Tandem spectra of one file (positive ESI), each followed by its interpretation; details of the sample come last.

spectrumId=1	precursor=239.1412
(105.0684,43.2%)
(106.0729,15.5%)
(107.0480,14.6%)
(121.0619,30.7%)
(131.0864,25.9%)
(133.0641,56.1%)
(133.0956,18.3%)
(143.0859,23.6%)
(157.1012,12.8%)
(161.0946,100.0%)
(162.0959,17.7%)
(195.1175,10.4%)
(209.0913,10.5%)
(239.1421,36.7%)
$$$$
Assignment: Ion formula probably C17H19O+. A better scan would help confirm this. RT = 407 s

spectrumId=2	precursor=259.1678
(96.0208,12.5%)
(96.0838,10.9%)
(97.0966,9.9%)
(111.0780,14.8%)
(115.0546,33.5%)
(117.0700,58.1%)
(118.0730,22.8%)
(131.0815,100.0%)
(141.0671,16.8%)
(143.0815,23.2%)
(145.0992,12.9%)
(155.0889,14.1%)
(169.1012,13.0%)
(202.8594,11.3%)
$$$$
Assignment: Small ions: 169.1012 C13H13+, 117.0700 C9H9+, 115.0546 C9H7+. RT = 348 s

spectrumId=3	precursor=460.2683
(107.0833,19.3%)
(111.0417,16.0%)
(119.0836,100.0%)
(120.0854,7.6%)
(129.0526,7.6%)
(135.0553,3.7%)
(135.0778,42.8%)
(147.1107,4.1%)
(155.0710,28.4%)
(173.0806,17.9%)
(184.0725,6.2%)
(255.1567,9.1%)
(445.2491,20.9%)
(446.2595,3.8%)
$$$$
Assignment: Ion formula probably C26H38NO6+. Much of the strong signal is not assigned to this ion. RT = 326 s

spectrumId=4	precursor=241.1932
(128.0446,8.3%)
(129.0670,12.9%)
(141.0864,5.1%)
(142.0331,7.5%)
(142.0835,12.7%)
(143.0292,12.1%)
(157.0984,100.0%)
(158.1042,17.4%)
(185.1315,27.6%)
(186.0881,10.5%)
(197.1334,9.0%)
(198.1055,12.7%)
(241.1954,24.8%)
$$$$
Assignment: Ion formula probably C18H25+. A better scan would help confirm this. Much of the strong signal is not assigned to this ion. RT = 393 s

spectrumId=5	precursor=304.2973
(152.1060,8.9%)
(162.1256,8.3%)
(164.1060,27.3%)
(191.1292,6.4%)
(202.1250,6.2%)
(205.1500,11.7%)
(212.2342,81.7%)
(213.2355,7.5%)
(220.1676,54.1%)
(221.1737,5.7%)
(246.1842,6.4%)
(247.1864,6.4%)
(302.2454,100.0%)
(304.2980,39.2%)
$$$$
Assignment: Ion formula probably C21H38N+. A better scan would help confirm this. Much of the strong signal is not assigned to this ion. RT = 358 s

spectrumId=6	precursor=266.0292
(148.0205,11.7%) <C8H6NS+>
(162.0358,15.1%)
(165.9756,7.5%)
(166.9851,53.2%) <C7H5NS2+•>
(167.9930,36.2%) <C7H6NS2+ (piece *Sc1nc2ccccc2s1)>
(169.0020,5.9%)
(169.9912,12.8%)
(179.9902,10.5%)
(180.9989,9.2%)
(182.0053,16.6%)
(191.0442,6.6%)
(224.0193,100.0%) <C10H10NOS2+ (loss of C2H2O)>
(225.0194,24.8%)
(226.0073,9.1%)
$$$$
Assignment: Likely 3-(1,3-Benzothiazol-2-ylthio)pentane-2,4-dione, CC(=O)C(Sc1nc2ccccc2s1)C(C)=O (C12H11NO2S2, [M+H]+). Confidence 0.72. RT = 340 s.
Structure candidates for C12H11NO2S2 [M+H]+, most likely first: 3-(1,3-Benzothiazol-2-ylthio)pentane-2,4-dione, CC(=O)C(Sc1nc2ccccc2s1)C(C)=O: 72%; none of these: 28%

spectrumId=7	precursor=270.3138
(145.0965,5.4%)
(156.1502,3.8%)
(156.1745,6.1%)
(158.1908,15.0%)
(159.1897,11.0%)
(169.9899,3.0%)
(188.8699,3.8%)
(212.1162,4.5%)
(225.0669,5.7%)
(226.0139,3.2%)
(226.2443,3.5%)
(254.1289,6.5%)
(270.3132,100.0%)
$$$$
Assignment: Small ions: 156.1745 C10H22N+. RT = 346 s

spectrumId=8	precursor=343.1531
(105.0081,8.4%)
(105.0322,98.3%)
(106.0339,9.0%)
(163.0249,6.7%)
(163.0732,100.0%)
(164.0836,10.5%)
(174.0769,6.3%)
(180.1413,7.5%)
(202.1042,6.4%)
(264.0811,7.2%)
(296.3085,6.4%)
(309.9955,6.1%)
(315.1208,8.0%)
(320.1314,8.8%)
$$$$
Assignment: [M+H]+ of C20H22O5; best candidate, uncertain: Di(propylene glycol) dibenzoate, CC(COCC(C)OC(=O)c1ccccc1)OC(=O)c1ccccc1. RT = 376 s

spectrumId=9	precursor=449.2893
(100.1119,24.0%) <C6H14N+ (piece *NC1CCCCC1)>
(106.0641,100.0%) <C7H8N+>
(149.0697,21.2%)
(199.1278,14.2%)
(225.1002,12.6%)
(242.1249,39.3%)
(285.1331,13.2%) <C15H17N4O2+>
(297.1823,12.8%) <C18H23N3O+•>
(324.2036,82.9%)
(325.2094,14.8%)
(350.1859,55.5%) <C21H24N3O2+ (piece *C(=O)Nc1ccc(Cc2ccc(NC(=O)NC3CCCCC3)cc2)cc1)>
(353.2477,86.7%) <C24H33O2+ (loss of C3H4N4)>
(367.2183,24.2%) <C26H27N2+ (loss of CH10N2O2)>
(368.2082,12.0%)
$$$$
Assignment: Likely O=C(Nc1ccc(Cc2ccc(NC(=O)NC3CCCCC3)cc2)cc1)NC1CCCCC1 (C27H36N4O2, [M+H]+). Class: Benzene and substituted derivatives. Confidence 0.71. RT = 351 s.
Structure candidates for C27H36N4O2 [M+H]+, most likely first: O=C(Nc1ccc(Cc2ccc(NC(=O)NC3CCCCC3)cc2)cc1)NC1CCCCC1: 71%; none of these: 29%

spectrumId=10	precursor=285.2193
(109.0980,30.5%)
(117.0690,65.9%) <C9H9+>
(131.0822,52.1%)
(133.0995,35.7%)
(143.0860,21.9%) <C11H11+>
(145.1022,72.1%) <C11H13+>
(146.1061,14.4%)
(155.0835,15.5%)
(157.0989,18.2%)
(159.1160,29.3%) <C12H15+>
(173.1322,52.4%) <C13H17+>
(175.1109,100.0%) <C12H15O+>
(187.1488,48.0%) <C14H19+ (loss of C6H10O)>
(225.1638,16.7%) <C17H21+ (loss of C3H8O)>
$$$$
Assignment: The ion is C20H29O+. A better scan would help confirm this. Confidence 0.93. RT = 418 s

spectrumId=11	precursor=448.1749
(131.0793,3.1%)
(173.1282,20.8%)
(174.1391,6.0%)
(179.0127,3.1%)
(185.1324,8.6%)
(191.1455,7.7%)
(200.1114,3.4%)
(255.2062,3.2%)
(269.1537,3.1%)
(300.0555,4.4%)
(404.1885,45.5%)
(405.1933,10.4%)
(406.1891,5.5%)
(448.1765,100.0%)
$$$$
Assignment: Neutral losses: CO2 to 404.1885. Ranked ion formulas (unconfirmed): C18H30N3O8S+, score 0.09. RT = 399 s

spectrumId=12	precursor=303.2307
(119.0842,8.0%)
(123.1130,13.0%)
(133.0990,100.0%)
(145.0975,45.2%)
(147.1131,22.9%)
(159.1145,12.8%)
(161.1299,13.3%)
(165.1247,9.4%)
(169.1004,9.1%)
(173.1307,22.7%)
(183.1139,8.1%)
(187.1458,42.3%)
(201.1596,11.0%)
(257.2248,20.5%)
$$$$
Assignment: The ion is C20H31O2+. Much of the strong signal is not assigned to this ion. RT = 420 s

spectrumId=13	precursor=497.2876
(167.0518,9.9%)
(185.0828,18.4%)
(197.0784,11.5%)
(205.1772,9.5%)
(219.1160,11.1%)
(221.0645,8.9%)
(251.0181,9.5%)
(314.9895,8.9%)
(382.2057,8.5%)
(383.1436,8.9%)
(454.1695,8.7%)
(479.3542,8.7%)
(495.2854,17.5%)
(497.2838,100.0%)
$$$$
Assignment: Ion formula probably C28H42NaO6+. Another ion of the same compound would help confirm this. RT = 440 s

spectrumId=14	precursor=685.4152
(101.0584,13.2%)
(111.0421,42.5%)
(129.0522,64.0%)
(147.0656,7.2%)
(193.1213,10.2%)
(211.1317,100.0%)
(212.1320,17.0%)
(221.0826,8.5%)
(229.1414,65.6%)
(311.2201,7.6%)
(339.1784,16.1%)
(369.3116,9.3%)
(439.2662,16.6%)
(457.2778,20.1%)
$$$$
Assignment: Ion formula probably C36H61O12+. Another ion of the same compound would help confirm this. RT = 437 s

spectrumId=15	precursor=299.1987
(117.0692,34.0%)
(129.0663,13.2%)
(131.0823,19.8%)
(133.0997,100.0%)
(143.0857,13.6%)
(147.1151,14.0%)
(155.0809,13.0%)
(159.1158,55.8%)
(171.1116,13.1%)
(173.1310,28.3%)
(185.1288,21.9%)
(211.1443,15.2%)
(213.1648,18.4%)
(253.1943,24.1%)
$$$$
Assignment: Ion formula probably C20H27O2+. RT = 398 s

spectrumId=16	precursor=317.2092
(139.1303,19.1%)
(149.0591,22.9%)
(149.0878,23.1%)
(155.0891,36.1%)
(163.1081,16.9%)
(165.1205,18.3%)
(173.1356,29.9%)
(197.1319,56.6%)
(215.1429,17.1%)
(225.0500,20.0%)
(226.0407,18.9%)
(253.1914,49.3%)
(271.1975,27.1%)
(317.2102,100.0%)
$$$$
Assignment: Ion formula probably C20H29O3+. Much of the strong signal is not assigned to this ion. RT = 344 s

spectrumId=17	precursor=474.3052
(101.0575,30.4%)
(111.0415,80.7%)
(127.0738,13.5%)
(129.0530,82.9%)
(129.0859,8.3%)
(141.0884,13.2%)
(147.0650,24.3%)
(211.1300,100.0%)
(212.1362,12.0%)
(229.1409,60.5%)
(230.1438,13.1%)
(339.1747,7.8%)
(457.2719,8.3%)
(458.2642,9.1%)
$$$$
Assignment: Ion formula probably C24H44NO8+. A better scan would help confirm this. Much of the strong signal is not assigned to this ion. RT = 380 s

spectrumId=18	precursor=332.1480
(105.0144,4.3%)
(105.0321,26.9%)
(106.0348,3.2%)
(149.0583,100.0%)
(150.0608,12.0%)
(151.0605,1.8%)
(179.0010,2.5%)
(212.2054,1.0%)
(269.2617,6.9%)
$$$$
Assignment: Ion formula probably C18H22NO5+. Another ion of the same compound would help confirm this. RT = 338 s

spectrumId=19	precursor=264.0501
(108.9550,7.4%)
(112.1013,7.4%)
(121.0857,8.8%)
(124.0179,10.1%)
(135.0217,13.3%)
(152.0121,6.1%)
(165.0365,6.6%) <C9H9OS+ (loss of C4H5NS)>
(166.9843,7.8%)
(167.9910,100.0%)
(168.9995,7.0%)
(174.0343,7.8%)
(177.0994,12.4%)
(202.0729,6.3%)
(232.9185,5.3%)
$$$$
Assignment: Likely formula C13H13NOS2 ([M+H]+, ion C13H14NOS2+). A better scan would help confirm this. Confidence 0.70. RT = 335 s.
Structure candidates for C13H13NOS2 [M+H]+, most likely first: 2-(1,3-benzothiazol-2-ylsulfanyl)cyclohexan-1-one, O=C1CCCCC1Sc1nc2ccccc2s1: 29%; none of these: 71%

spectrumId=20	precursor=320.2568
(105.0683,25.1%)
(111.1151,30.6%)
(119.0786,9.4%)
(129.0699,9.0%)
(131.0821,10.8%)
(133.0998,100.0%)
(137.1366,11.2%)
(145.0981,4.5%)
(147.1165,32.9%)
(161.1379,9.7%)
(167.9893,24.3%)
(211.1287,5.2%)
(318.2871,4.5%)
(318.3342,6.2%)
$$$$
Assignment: Ion formula probably C20H34NO2+. A better scan would help confirm this. RT = 422 s

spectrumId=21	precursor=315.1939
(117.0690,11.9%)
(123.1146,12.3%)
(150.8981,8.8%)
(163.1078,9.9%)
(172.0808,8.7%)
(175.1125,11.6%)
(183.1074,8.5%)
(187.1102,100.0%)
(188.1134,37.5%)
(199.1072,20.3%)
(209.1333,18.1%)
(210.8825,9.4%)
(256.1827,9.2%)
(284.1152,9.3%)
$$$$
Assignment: The ion is C20H27O3+. RT = 354 s

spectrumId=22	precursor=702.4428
(111.0430,26.0%) <C6H7O2+>
(129.0551,36.2%) <C6H9O3+>
(141.0875,9.3%)
(147.0641,14.8%) <C6H11O4+>
(162.0753,11.2%) <C6H12NO4+>
(211.1319,100.0%) <C12H19O3+>
(212.1354,27.1%)
(229.1423,59.3%) <C12H21O4+>
(329.2271,9.6%) <C25H29+>
(339.1734,16.2%) <C25H23O+>
(439.2658,29.1%)
(457.2809,26.4%) <C24H41O8+>
(567.3182,9.6%)
(685.4086,30.2%)
$$$$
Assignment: Likely formula C36H60O12 ([M+NH4]+, ion C36H64NO12+). Confidence 0.73. RT = 435 s

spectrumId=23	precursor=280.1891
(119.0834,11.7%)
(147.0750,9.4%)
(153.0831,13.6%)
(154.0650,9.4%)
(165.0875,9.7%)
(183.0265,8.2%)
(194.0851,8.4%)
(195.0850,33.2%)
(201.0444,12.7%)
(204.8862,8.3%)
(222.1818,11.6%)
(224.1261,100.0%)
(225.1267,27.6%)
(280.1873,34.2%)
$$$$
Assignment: The ion is C16H26NO3+. A better scan would help confirm this. RT = 362 s

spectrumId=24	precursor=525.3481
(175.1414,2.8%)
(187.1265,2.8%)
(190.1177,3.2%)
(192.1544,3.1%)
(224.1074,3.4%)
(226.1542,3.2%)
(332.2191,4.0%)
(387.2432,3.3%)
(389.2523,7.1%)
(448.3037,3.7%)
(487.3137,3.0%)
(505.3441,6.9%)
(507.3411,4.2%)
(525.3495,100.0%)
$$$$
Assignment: Neutral losses: H2O to 507.3411, HF to 505.3441. RT = 425 s

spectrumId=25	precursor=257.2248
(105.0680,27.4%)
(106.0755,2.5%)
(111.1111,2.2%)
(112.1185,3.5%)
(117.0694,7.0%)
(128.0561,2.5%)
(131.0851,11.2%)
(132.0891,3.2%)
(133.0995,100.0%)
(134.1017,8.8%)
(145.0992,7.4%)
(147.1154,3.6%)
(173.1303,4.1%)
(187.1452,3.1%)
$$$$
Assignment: Ion formula probably C19H29+. May be an in-source fragment. Much of the strong signal is not assigned to this ion. RT = 416 s

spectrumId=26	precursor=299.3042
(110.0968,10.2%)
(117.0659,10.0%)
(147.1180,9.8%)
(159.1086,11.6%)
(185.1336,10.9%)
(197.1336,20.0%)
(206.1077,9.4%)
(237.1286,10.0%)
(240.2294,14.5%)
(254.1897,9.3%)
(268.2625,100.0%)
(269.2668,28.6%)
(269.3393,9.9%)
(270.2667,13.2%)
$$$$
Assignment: The ion is C18H39N2O+. A better scan would help confirm this. RT = 332 s

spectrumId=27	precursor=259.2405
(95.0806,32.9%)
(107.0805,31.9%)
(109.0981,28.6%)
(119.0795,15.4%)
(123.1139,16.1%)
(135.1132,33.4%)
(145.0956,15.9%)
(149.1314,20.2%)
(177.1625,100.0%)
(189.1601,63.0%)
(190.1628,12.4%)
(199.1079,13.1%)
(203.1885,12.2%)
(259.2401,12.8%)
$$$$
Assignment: Ion formula probably C19H31+. A better scan would help confirm this. Much of the strong signal is not assigned to this ion. RT = 447 s

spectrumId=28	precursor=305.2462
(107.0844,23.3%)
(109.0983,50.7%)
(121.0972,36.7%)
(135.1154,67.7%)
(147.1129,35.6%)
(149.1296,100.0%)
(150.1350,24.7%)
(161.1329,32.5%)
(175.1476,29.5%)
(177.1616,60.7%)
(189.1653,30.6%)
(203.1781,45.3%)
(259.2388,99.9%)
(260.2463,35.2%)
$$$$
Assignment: The ion is C20H33O2+. A better scan would help confirm this. Much of the strong signal is not assigned to this ion. RT = 451 s

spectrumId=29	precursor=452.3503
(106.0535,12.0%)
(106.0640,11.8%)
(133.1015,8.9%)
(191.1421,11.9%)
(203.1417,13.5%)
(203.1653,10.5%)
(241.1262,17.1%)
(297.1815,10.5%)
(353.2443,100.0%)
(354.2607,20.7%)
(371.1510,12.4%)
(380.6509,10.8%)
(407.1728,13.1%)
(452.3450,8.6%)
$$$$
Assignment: Ion formula probably C30H46NO2+. A better scan would help confirm this. RT = 352 s

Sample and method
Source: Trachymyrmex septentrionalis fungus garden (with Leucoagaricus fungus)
Instrument: maXis
Health: healthy
Latitude and longitude as deposited: 34.39 N, 79.00 W
Extract: dichloromethane-methanol 2:1
Method: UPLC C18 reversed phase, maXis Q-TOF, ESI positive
Setting: North Carolina (colony collection site)
Material: fungus garden
Study: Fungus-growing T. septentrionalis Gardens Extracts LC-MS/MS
